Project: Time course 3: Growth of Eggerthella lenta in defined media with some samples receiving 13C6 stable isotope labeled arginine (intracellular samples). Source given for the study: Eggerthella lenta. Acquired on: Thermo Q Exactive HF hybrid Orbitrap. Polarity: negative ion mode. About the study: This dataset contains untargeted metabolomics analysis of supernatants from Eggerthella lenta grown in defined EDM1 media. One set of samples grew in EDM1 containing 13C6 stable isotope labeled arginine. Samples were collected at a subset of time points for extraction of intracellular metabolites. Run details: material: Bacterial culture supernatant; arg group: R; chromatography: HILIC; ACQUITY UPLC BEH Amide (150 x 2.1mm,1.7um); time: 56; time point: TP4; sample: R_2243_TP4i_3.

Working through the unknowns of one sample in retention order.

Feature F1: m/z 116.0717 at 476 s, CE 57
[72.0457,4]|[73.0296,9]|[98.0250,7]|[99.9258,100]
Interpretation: The ion is C5H10NO2-. Some main peaks are unassigned, so the spectrum may be mixed. The spectrum may be mixed.

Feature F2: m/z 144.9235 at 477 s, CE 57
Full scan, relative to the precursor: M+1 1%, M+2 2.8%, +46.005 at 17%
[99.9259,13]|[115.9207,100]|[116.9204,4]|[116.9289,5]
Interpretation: Reads as inorganic or metal-containing ion. Estimated probability 0.80.

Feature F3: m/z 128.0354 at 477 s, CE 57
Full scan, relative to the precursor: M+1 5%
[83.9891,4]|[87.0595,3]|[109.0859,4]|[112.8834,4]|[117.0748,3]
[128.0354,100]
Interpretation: Tentative composition C5H6NO3-.

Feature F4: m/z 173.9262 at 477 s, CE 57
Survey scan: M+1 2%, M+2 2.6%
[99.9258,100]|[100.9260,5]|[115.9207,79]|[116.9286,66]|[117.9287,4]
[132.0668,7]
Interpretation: Reads as inorganic or metal-containing ion. Estimated probability 0.80.

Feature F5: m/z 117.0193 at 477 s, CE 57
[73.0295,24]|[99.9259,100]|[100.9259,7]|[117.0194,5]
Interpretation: The ion is C4H5O4-. The spectrum may be mixed.

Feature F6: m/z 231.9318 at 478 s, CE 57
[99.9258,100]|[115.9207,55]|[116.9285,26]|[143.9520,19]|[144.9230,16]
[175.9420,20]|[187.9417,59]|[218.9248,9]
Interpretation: Reads as inorganic or metal-containing ion. Estimated probability 0.80.

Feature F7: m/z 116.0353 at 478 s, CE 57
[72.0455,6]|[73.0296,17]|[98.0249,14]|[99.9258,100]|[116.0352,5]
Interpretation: The ion is C4H6NO3-. Some main peaks are unassigned, so the spectrum may be mixed. The spectrum may be mixed.

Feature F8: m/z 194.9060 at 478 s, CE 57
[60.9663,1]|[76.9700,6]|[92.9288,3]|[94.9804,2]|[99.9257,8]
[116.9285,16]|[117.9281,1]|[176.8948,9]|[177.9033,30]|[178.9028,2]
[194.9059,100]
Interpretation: Reads as inorganic or metal-containing ion. Estimated probability 0.80.

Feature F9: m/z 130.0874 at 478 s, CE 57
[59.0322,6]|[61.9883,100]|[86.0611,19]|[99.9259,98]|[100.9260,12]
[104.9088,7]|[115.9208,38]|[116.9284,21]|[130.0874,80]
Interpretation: Tentative composition C6H12NO2-. Some main peaks are unassigned, so the spectrum may be mixed. The spectrum may be mixed.

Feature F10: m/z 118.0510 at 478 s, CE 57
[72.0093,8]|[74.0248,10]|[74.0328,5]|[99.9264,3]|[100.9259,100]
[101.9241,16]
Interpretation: Not annotated. The spectrum may be mixed.

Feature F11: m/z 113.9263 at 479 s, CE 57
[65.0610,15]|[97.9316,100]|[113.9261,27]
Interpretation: Reads as inorganic or metal-containing ion. This scan alone may not settle the call. Estimated probability 0.78.

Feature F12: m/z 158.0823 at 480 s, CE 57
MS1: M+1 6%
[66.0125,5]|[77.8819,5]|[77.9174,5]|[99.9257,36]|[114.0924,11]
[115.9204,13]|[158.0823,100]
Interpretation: Tentative composition C7H12NO3-.

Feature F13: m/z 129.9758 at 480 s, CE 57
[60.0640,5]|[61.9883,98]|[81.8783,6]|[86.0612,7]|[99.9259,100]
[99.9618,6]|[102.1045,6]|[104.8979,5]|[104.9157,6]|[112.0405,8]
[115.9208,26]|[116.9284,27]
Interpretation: Unknown. The spectrum may be mixed.

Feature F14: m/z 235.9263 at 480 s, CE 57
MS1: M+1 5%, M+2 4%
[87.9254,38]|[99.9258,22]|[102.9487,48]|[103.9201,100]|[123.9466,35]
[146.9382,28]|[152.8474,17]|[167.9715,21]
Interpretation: Reads as inorganic or metal-containing ion. Estimated probability 0.80.

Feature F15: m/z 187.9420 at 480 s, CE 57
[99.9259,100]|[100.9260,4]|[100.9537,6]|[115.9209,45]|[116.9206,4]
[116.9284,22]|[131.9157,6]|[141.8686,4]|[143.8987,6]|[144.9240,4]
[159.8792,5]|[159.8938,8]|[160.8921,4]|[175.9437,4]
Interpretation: Reads as inorganic or metal-containing ion. Estimated probability 0.80.

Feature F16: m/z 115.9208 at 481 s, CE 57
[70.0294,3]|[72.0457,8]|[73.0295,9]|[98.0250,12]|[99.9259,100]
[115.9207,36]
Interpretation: Not annotated.

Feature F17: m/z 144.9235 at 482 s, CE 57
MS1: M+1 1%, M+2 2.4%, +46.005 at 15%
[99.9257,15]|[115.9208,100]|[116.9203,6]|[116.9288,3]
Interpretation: Reads as inorganic or metal-containing ion. Estimated probability 0.80.

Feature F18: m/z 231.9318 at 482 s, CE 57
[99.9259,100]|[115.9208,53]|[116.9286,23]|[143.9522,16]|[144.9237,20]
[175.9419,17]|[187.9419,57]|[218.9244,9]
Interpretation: Reads as inorganic or metal-containing ion. Estimated probability 0.80.

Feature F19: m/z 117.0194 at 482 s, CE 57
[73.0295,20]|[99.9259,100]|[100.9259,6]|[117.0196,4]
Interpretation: The ion is C4H5O4-. The spectrum may be mixed.

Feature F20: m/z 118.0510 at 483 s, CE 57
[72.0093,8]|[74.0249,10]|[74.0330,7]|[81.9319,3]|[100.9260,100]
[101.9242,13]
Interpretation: No annotation. The spectrum may be mixed.

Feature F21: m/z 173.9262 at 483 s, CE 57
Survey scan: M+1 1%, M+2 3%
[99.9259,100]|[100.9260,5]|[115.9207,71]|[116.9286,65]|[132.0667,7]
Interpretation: Reads as inorganic or metal-containing ion. Estimated probability 0.80.

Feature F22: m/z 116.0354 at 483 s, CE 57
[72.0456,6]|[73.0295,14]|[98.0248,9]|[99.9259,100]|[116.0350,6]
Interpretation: The ion is C4H6NO3-. Some main peaks are unassigned, so the spectrum may be mixed. The spectrum may be mixed.

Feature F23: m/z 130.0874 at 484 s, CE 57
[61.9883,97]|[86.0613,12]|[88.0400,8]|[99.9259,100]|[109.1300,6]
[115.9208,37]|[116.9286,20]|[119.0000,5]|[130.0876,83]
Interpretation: Tentative composition C6H12NO2-. Some main peaks are unassigned, so the spectrum may be mixed. The spectrum may be mixed.

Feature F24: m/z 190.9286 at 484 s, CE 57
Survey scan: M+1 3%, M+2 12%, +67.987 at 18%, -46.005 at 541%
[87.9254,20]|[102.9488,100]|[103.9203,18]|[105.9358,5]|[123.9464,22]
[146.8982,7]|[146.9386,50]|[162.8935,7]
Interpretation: Reads as inorganic or metal-containing ion. Estimated probability 0.80.

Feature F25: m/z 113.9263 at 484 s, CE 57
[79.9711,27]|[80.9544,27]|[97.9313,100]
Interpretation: Reads as inorganic or metal-containing ion. This scan alone may not settle the call. Estimated probability 0.78.

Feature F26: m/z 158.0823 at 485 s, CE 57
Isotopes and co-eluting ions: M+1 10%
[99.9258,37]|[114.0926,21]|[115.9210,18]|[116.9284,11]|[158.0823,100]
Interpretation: Reads as inorganic or metal-containing ion. Estimated probability 0.80.

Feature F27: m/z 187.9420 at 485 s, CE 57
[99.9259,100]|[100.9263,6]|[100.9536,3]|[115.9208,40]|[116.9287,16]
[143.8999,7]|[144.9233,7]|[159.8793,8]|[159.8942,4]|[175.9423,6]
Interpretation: Reads as inorganic or metal-containing ion. Estimated probability 0.80.

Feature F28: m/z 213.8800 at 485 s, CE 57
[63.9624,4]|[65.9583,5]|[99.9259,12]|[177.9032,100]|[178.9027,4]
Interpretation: Reads as inorganic or metal-containing ion. Estimated probability 0.80.

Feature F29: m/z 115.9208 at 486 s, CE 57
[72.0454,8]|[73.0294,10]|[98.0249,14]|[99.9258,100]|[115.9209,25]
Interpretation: No annotation.
